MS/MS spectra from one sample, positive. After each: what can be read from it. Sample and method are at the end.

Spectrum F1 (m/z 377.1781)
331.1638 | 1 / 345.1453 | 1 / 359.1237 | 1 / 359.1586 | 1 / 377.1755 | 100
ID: Ion formula C15H30NaO9+; adduct and structure open. Another ion of the same compound would help confirm this. Elutes at 222 s.

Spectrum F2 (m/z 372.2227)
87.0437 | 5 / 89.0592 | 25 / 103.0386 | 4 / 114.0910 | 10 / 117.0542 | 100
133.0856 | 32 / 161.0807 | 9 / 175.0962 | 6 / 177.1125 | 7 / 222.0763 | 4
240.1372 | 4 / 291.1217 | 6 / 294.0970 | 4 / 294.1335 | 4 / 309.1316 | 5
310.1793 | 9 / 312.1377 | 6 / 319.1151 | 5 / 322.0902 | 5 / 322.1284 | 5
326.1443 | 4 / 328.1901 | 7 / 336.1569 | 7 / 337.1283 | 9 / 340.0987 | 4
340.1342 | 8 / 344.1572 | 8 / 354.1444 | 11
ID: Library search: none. Formula candidates: C15H34NO9+ 0.38. Small ions: 133.0856 C6H13O3+, 117.0542 C5H9O3+, 114.0910 C6H12NO+, 89.0592 C4H9O2+. Possible markers: 133.0856 (polyethylene glycol unit), 89.0592 (polyethylene glycol unit). Elutes at 222 s.

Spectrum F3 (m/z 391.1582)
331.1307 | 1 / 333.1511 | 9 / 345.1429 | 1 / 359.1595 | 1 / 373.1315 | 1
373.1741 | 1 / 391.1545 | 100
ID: Likely formula C15H28O10 ([M+Na]+, ion C15H28NaO10+). A better scan would help confirm this. Elutes at 225 s.
Peaks:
- 333.1511: C13H26NaO8+ loss of C2H2O2
- 391.1545: C15H28NaO10+ (precursor)
Possible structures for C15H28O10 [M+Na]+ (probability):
- COC(=O)COCCOCCOCCOCCOCCOCC(=O)O 0.31
- not listed 0.69

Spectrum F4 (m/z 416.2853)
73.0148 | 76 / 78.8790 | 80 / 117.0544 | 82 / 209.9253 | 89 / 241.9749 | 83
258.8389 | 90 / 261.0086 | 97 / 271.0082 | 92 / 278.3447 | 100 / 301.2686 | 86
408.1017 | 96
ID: Best ion formula, uncertain: C18H42NO9+. A better scan would help confirm this. Elutes at 234 s.

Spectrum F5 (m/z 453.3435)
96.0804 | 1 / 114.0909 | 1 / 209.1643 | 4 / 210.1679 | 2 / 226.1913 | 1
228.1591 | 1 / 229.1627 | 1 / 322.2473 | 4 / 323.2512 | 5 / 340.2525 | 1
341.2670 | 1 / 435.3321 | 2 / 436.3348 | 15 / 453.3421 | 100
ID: Best ion formula, uncertain: C24H45N4O4+. Elutes at 235 s.

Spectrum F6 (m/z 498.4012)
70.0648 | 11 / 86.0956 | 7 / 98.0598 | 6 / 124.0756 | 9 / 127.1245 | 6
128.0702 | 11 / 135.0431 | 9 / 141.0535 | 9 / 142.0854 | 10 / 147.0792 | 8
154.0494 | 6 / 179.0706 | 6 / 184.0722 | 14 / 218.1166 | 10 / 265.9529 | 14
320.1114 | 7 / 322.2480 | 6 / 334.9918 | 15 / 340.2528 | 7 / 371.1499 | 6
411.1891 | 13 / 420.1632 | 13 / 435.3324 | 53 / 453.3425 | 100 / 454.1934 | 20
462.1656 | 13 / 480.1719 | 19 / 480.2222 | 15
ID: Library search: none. No confident formula. Precursor loses C2H7N to 453.3425. Small ions: 154.0494 C7H8NO3+, 142.0854 C7H12NO2+, 128.0702 C6H10NO2+, 124.0756 C7H10NO+, 98.0598 C5H8NO+, 86.0956 C5H12N+, 70.0648 C4H8N+. Elutes at 237 s.

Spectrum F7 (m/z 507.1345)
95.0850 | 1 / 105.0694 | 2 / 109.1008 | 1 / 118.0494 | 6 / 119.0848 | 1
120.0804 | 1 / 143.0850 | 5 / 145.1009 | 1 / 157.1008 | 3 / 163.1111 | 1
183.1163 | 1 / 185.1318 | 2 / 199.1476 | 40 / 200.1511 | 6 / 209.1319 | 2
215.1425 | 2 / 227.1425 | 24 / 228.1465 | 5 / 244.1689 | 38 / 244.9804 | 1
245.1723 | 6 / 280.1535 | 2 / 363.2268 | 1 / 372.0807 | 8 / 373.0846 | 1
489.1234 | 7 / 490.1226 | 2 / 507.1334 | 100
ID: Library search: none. No confident formula. Precursor loses H2O to 489.1234. Small ions: 157.1008 C12H13+, 143.0850 C11H11+, 118.0494 C4H8NO3+. Elutes at 238 s.

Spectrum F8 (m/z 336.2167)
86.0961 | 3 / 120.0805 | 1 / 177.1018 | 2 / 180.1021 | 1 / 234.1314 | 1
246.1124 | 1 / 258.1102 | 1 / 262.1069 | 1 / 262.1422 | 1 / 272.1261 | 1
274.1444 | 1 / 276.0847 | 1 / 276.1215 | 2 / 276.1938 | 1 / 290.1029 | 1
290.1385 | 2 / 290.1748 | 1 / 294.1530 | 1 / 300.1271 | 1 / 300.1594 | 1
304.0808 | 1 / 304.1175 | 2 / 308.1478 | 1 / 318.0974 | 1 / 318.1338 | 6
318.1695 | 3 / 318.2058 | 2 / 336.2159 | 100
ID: Probably not a sample metabolite as such: calcium adduct ion, CaC13H34N3O4+. Elutes at 239 s.

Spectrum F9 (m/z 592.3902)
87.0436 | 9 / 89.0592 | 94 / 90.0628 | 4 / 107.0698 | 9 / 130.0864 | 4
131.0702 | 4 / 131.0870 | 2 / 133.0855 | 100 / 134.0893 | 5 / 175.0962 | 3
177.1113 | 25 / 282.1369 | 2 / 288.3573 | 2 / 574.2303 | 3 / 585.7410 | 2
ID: Likely formula C26H54O13 ([M+NH4]+, ion C26H58NO13+). Likely class: Organooxygen compounds. Elutes at 242 s.
Peaks:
- 87.0436: C4H7O2+
- 89.0592: C4H9O2+
- 107.0698: C4H11O3+
- 131.0702: C6H11O3+
- 133.0855: C6H13O3+
- 177.1113: C8H17O4+
Possible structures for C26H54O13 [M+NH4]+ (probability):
- CCOCCOCCOCCOCCOCCOCCOCCOCCOCCOCCOCCOCCO 0.43
- OCCOCCOCCOCCOCCOCCCCOCCOCCOCCOCCOCCOCCO 0.05
- not listed 0.52

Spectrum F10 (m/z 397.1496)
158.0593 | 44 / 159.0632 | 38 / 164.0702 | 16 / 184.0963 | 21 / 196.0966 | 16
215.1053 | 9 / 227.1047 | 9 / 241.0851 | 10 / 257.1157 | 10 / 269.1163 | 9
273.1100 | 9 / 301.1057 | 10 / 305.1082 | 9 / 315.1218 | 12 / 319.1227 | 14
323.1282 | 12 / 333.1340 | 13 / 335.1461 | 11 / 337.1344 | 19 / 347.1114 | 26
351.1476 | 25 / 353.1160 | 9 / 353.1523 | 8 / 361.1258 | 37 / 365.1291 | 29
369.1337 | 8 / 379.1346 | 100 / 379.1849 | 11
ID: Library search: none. No confident formula. Elutes at 244 s.

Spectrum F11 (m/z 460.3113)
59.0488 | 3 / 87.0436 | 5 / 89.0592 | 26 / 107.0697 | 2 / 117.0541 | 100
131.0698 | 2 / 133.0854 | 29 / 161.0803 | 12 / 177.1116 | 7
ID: Likely formula C20H42O10 ([M+NH4]+, ion C20H46NO10+). Likely class: Organooxygen compounds. Elutes at 247 s.
Peaks:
- 87.0436: C4H7O2+
- 89.0592: C4H9O2+
- 117.0541: C5H9O3+
- 133.0854: C6H13O3+
- 161.0803: C7H13O4+
- 177.1116: C8H17O4+

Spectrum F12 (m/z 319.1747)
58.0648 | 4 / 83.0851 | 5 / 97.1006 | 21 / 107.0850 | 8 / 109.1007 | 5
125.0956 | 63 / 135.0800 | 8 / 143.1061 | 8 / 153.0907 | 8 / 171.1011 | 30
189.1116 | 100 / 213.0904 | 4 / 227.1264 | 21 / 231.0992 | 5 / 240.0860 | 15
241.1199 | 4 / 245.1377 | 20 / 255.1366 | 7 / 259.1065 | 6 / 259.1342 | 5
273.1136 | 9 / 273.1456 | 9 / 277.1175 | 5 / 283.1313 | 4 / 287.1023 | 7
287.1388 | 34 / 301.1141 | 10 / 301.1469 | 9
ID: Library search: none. No confident formula. Small ions: 171.1011 C9H15O3+, 153.0907 C9H13O2+, 143.1061 C8H15O2+, 125.0956 C8H13O+, 107.0850 C8H11+, 97.1006 C7H13+. Elutes at 249 s.

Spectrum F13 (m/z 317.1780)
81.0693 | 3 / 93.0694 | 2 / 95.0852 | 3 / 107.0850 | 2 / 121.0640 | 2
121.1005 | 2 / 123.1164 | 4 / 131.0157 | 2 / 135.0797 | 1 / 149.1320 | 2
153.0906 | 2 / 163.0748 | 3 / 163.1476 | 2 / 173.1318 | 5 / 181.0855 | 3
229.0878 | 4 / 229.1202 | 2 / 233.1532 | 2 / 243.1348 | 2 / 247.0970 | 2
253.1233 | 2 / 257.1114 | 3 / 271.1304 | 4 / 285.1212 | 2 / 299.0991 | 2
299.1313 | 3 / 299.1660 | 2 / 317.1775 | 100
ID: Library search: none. No confident formula. Precursor loses H2O to 299.1660. Small ions: 173.1318 C13H17+, 163.1476 C12H19+, 153.0906 C9H13O2+, 149.1320 C11H17+, 123.1164 C9H15+, 121.1005 C9H13+, 107.0850 C8H11+, 95.0852 C7H11+, 93.0694 C7H9+, 81.0693 C6H9+. Elutes at 251 s.

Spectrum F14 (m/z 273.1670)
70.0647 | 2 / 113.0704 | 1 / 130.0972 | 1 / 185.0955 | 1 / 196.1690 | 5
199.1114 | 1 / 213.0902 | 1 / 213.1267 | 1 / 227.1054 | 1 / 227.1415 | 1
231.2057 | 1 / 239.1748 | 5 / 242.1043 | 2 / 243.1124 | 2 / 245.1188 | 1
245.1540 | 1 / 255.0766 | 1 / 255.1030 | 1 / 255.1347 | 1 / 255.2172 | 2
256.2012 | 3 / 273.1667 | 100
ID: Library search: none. No confident formula. Small ions: 130.0972 C5H12N3O+, 113.0704 C5H9N2O+, 70.0647 C4H8N+. Possible markers: 70.0647 (proline immonium). Elutes at 253 s.

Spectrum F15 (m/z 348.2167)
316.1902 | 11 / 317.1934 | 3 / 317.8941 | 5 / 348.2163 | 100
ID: Best ion formula, uncertain: C20H30NO4+. Elutes at 254 s.
Peaks:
- 316.1902: C19H26NO3+ loss of CH4O
- 348.2163: C20H30NO4+ (precursor)

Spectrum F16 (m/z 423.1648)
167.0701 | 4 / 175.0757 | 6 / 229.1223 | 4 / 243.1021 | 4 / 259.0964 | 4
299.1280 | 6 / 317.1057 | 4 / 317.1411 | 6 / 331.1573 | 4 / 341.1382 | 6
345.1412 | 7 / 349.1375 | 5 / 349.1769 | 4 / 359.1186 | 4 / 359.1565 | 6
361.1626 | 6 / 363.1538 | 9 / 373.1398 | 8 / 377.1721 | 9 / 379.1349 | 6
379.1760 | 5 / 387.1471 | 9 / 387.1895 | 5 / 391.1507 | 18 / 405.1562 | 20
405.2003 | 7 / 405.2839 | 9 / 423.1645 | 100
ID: Ion formula C21H27O9+; adduct and structure open. A better scan would help confirm this. Elutes at 254 s.

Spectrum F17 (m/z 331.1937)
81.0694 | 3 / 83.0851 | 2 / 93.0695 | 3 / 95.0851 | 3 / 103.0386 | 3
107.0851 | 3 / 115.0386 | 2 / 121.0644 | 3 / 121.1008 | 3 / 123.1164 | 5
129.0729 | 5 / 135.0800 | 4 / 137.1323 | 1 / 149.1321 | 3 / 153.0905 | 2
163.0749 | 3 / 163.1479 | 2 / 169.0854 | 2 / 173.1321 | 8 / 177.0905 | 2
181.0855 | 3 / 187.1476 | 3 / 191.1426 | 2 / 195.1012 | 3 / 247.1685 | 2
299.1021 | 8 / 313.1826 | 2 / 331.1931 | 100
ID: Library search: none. No confident formula. Precursor loses H2O to 313.1826. Small ions: 173.1321 C13H17+, 169.0854 C9H13O3+, 163.1479 C12H19+, 153.0905 C9H13O2+, 149.1321 C11H17+, 137.1323 C10H17+, 123.1164 C9H15+, 121.1008 C9H13+, 121.0644 C8H9O+, 115.0386 C5H7O3+, 107.0851 C8H11+, 103.0386 C4H7O3+, 95.0851 C7H11+, 93.0695 C7H9+, 83.0851 C6H11+, 81.0694 C6H9+. Elutes at 255 s.

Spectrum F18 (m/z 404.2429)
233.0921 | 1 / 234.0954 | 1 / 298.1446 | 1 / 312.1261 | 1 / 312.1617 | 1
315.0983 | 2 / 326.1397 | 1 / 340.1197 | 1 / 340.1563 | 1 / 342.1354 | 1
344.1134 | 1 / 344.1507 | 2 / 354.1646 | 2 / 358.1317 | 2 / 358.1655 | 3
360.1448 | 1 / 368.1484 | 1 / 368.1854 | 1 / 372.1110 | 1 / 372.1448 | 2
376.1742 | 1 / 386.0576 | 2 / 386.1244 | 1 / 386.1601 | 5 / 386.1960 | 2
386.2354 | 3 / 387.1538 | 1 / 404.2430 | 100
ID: Probably not a sample metabolite as such: calcium adduct ion, CaC17H38N3O5+. Elutes at 256 s.

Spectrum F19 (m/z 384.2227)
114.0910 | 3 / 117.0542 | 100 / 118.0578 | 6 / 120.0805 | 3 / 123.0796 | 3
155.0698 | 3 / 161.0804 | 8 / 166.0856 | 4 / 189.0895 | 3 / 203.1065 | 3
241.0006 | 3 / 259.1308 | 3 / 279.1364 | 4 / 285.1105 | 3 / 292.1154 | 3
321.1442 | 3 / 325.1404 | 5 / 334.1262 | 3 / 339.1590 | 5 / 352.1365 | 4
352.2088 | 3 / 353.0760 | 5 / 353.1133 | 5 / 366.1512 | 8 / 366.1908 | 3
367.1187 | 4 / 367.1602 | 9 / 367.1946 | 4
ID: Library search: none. Formula candidates: C16H34NO9+ 0.44. Small ions: 161.0804 C7H13O4+, 117.0542 C5H9O3+. Elutes at 257 s.

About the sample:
Source given for the study: environmental samples
Instrument: LTQ Orbitrap Elite
Method: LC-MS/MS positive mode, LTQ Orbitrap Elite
Material: seawater or river water
Extract: PPL solid-phase extraction
Latitude and longitude as deposited: 32.63 N, 117.14 W
Setting: surf zone
Title: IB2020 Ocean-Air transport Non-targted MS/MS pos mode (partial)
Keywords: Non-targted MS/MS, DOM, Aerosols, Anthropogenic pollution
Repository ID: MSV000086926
